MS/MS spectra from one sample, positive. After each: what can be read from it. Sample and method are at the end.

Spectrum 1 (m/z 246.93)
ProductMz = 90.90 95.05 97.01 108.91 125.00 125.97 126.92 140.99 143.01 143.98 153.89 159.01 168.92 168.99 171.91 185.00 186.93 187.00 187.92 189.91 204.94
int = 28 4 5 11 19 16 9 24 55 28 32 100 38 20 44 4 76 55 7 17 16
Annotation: Likely inorganic or metal-containing ion. A better scan would help confirm this. Estimated probability 0.75. RT = 2.8 min

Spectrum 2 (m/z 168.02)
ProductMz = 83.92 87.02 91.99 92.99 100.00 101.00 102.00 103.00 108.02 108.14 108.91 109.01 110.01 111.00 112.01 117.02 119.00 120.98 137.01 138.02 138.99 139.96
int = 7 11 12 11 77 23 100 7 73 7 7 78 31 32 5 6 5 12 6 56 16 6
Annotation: Probably not a sample metabolite as such: magnesium adduct ion, MgC5H8N2OS+. Estimated probability 0.67. RT = 3.2 min

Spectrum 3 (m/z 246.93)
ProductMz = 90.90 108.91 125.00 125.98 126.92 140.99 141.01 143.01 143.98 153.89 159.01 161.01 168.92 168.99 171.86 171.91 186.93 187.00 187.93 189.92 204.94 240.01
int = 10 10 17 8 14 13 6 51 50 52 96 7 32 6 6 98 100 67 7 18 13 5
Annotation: Likely inorganic or metal-containing ion. A better scan would help confirm this. Estimated probability 0.61. RT = 3.4 min

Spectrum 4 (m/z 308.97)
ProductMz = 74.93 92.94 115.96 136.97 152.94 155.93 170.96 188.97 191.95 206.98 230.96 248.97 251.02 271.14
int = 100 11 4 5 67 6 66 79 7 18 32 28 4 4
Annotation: Likely inorganic or metal-containing ion. Estimated probability 0.80. RT = 3.4 min

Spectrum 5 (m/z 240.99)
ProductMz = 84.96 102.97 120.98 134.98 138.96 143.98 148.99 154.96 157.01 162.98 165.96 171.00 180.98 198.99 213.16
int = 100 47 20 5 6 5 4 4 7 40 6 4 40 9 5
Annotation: Likely inorganic or metal-containing ion. Estimated probability 0.80. RT = 2.9 min

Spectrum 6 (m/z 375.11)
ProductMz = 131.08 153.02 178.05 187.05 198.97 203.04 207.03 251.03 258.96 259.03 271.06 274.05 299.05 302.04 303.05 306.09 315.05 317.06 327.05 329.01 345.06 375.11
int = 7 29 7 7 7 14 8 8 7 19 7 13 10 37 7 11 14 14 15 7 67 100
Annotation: Ion formula probably C19H19O8+. Class: Flavonoids. Estimated probability 0.68. RT = 3.4 min.
Possible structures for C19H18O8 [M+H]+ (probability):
0.14 Ternatin, COc1cc(-c2oc3c(OC)c(OC)cc(O)c3c(=O)c2OC)ccc1O
0.08 COc1cc(-c2oc3cc(O)cc(O)c3c(=O)c2OC)cc(OC)c1OC
0.78 none of these

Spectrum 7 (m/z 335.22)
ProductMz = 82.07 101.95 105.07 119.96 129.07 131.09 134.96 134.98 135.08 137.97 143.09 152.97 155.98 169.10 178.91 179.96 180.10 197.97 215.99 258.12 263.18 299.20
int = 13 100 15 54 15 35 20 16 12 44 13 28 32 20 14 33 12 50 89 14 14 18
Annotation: Ion formula probably C18H32NaO4+. Another ion of the same compound would help confirm this. RT = 3.1 min

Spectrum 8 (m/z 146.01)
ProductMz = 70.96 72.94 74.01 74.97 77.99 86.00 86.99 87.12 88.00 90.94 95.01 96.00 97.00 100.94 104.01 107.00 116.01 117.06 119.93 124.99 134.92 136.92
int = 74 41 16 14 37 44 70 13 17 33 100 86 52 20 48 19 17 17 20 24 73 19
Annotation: Likely inorganic or metal-containing ion. A better scan would help confirm this. Estimated probability 0.58. RT = 2.8 min

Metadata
Acquired on: Maxis II HD Bruker q-TOF
Sample metadata: run type: standard
Project: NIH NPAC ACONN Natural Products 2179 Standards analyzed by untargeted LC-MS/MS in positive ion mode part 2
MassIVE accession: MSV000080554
